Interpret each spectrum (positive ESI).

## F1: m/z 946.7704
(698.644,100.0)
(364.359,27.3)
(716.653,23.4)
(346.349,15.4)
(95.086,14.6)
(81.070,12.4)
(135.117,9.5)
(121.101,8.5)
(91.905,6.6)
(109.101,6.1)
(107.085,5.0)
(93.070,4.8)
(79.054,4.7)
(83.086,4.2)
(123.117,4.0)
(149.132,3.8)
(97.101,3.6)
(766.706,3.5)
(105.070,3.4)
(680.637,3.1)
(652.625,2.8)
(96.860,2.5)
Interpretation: Small ions: 135.117 C10H15+, 109.101 C8H13+, 95.086 C7H11+, 81.070 C6H9+. Formula: undetermined. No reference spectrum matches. Eluted at 11.1 min.

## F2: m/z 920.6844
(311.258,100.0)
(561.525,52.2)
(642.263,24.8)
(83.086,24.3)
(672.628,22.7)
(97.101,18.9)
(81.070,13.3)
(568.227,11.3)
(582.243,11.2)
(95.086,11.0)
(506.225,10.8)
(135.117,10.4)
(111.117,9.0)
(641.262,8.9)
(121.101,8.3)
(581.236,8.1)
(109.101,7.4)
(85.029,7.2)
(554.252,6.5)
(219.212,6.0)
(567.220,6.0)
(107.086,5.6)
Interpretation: Small ions: 135.117 C10H15+, 111.117 C8H15+, 109.101 C8H13+, 107.086 C8H11+, 97.101 C7H13+, 95.086 C7H11+, 85.029 C4H5O2+, 83.086 C6H11+, 81.070 C6H9+. Formula: undetermined. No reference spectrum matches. Eluted at 10.7 min.

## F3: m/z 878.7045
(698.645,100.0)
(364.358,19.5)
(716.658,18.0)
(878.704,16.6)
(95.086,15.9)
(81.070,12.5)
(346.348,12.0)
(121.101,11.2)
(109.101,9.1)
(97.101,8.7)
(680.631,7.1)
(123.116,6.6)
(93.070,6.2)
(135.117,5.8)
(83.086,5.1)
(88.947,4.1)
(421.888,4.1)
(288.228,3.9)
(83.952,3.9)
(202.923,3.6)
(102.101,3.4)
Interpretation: Tentatively the lipid HexCer 46:3;O4 (C52H97NO10, [M+H-H2O]+). Estimated probability 0.54. Eluted at 11.0 min.
Peak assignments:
81.070 = C6H9+
83.086 = C6H11+
93.070 = C7H9+
95.086 = C7H11+
97.101 = C7H13+
109.101 = C8H13+
123.116 = C9H15+
135.117 = C10H15+
346.348 = C24H44N+
364.358 = C24H46NO+
698.645 = C46H84NO3+
716.658 = C46H86NO4+
878.704 = precursor

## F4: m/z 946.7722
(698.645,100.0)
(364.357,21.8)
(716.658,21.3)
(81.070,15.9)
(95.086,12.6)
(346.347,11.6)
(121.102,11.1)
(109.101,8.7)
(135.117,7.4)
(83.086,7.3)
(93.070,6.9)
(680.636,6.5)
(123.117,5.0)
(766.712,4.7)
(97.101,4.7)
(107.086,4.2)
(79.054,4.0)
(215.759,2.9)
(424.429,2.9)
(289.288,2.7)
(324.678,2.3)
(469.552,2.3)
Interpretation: Small ions: 135.117 C10H15+, 123.117 C9H15+, 109.101 C8H13+, 95.086 C7H11+, 93.070 C7H9+, 83.086 C6H11+, 81.070 C6H9+. Formula: undetermined. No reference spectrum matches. Eluted at 10.9 min.

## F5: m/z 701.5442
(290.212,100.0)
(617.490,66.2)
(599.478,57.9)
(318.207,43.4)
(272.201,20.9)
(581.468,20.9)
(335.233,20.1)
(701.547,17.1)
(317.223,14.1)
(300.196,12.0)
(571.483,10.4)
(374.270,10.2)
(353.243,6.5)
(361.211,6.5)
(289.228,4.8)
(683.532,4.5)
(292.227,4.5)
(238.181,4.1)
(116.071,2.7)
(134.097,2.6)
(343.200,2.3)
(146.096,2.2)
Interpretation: Candidate ion formulas, none certain: C42H73N2O6+, score 0.35. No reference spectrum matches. Eluted at 10.8 min.

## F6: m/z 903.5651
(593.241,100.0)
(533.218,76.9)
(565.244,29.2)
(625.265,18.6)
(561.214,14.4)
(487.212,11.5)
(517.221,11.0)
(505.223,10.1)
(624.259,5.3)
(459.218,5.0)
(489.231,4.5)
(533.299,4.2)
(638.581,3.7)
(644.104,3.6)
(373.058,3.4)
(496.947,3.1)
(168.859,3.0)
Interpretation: Tentative composition C55H75N4O7+. Likely class: Tetrapyrroles and derivatives. Estimated probability 0.66. Eluted at 10.8 min.
Peak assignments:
533.218 = C32H29N4O4+
561.214 = C33H29N4O5+
565.244 = C33H33N4O5+
593.241 = C34H33N4O6+
625.265 = C35H37N4O7+

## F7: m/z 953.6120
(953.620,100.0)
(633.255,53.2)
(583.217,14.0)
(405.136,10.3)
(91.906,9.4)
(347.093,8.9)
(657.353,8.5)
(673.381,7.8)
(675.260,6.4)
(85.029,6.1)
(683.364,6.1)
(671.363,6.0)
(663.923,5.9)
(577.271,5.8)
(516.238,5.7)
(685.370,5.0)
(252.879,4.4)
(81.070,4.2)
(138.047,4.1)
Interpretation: Small ions: 85.029 C4H5O2+, 81.070 C6H9+. Formula: undetermined. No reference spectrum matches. Eluted at 10.7 min.

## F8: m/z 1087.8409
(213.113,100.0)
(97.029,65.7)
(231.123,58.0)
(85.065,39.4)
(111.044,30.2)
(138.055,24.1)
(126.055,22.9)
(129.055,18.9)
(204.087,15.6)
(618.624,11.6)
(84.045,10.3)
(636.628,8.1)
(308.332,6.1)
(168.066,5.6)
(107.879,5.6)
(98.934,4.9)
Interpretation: Small ions: 168.066 C8H10NO3+, 138.055 C7H8NO2+, 129.055 C6H9O3+, 126.055 C6H8NO2+, 111.044 C6H7O2+, 97.029 C5H5O2+, 85.065 C5H9O+, 84.045 C4H6NO+. Formula: undetermined. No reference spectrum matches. Eluted at 11.0 min.

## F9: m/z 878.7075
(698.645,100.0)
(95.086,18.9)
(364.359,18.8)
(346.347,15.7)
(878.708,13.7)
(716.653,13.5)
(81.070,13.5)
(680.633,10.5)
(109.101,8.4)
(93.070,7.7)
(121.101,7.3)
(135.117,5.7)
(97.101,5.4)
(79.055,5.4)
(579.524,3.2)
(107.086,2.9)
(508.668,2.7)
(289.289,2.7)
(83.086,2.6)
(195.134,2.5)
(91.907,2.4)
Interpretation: Tentatively the lipid HexCer 46:3;O4 (C52H97NO10, [M+H-H2O]+). Estimated probability 0.54. Eluted at 11.0 min.
Peak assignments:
79.055 = C6H7+
81.070 = C6H9+
93.070 = C7H9+
95.086 = C7H11+
97.101 = C7H13+
109.101 = C8H13+
135.117 = C10H15+
346.347 = C24H44N+
364.359 = C24H46NO+
680.633 = C46H82NO2+
698.645 = C46H84NO3+
878.708 = precursor

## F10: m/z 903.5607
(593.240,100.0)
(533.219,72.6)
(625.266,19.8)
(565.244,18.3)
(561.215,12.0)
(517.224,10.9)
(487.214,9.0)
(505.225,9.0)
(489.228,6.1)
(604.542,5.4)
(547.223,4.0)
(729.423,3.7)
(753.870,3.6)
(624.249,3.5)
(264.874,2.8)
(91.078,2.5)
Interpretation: Tentative composition C55H75N4O7+. Likely class: Tetrapyrroles and derivatives. Estimated probability 0.66. Eluted at 10.8 min.
Peak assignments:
533.219 = C32H29N4O4+
547.223 = C34H31N2O5+
561.215 = C33H29N4O5+
565.244 = C33H33N4O5+
593.240 = C34H33N4O6+
625.266 = C35H37N4O7+

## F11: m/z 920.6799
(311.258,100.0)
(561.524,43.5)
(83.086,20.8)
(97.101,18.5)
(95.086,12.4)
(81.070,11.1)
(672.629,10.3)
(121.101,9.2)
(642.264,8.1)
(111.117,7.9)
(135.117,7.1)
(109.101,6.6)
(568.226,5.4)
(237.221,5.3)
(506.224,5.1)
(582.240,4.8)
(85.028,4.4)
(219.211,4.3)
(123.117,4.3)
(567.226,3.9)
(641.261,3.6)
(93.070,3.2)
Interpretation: Small ions: 135.117 C10H15+, 111.117 C8H15+, 109.101 C8H13+, 97.101 C7H13+, 95.086 C7H11+, 83.086 C6H11+, 81.070 C6H9+. Formula: undetermined. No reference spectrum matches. Eluted at 10.7 min.

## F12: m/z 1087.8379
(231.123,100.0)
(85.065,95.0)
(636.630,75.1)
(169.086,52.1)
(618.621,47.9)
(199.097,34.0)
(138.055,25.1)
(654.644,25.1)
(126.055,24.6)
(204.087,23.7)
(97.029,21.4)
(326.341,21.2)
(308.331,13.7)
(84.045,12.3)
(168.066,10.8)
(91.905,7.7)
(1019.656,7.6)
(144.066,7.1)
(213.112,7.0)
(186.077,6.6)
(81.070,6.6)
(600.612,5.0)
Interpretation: Small ions: 168.066 C8H10NO3+, 144.066 C6H10NO3+, 138.055 C7H8NO2+, 126.055 C6H8NO2+, 97.029 C5H5O2+, 85.065 C5H9O+, 84.045 C4H6NO+, 81.070 C6H9+. Formula: undetermined. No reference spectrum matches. Eluted at 11.1 min.

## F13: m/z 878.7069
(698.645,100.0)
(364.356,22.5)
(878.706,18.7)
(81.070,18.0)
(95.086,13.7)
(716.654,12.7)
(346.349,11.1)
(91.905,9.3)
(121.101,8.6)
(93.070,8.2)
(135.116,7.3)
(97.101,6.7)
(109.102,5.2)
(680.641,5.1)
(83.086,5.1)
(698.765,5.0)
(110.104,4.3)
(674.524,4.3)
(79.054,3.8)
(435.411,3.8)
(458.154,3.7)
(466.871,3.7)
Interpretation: Tentatively the lipid HexCer 46:3;O4 (C52H97NO10, [M+H-H2O]+). Estimated probability 0.54. Eluted at 11.1 min.
Peak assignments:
81.070 = C6H9+
83.086 = C6H11+
93.070 = C7H9+
95.086 = C7H11+
97.101 = C7H13+
109.102 = C8H13+
135.116 = C10H15+
364.356 = C24H46NO+
674.524 = C37H72NO9+
698.645 = C46H84NO3+
716.654 = C46H86NO4+
878.706 = precursor

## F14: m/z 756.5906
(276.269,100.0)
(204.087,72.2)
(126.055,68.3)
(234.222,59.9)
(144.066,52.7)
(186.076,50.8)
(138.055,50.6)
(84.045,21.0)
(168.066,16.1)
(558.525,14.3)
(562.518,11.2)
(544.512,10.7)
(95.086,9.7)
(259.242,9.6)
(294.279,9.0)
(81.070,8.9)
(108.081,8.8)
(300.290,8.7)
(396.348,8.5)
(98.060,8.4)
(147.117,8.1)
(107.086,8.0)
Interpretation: Candidate ion formulas, none certain: C43H83NO7P+, score 0.87. Top candidate: [M+H]+ of C43H82NO7P. If C43H83NO7P+: fragments: 562.518 C36H68NO3+, 558.525 C37H68NO2+, 544.512 C36H66NO2+, 396.348 C24H46NO3+, 300.290 C18H38NO2+, 294.279 C19H36NO+, 276.269 C19H34N+, 259.242 C19H31+, 234.222 C16H28N+, 186.076 C8H12NO4+, 168.066 C8H10NO3+, 147.117 C11H15+, 144.066 C6H10NO3+, 138.055 C7H8NO2+, 126.055 C6H8NO2+, 108.081 C7H10N+, 107.086 C8H11+, 98.060 C5H8NO+, 95.086 C7H11+, 84.045 C4H6NO+, 81.070 C6H9+. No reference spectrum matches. Eluted at 10.6 min.

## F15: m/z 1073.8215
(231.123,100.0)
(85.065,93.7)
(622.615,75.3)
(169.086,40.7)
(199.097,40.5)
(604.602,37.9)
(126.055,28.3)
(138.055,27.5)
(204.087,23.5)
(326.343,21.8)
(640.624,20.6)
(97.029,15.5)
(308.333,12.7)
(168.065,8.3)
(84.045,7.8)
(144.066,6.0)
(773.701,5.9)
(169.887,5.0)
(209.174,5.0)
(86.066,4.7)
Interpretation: Small ions: 144.066 C6H10NO3+, 126.055 C6H8NO2+, 97.029 C5H5O2+, 85.065 C5H9O+, 84.045 C4H6NO+. Formula: undetermined. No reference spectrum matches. Eluted at 10.8 min.

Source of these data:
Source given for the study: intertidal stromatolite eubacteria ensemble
Acquired on: Q Exactive
Preparation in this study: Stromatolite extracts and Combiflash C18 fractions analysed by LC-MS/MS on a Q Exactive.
This injection: setting: intertidal pool
Project: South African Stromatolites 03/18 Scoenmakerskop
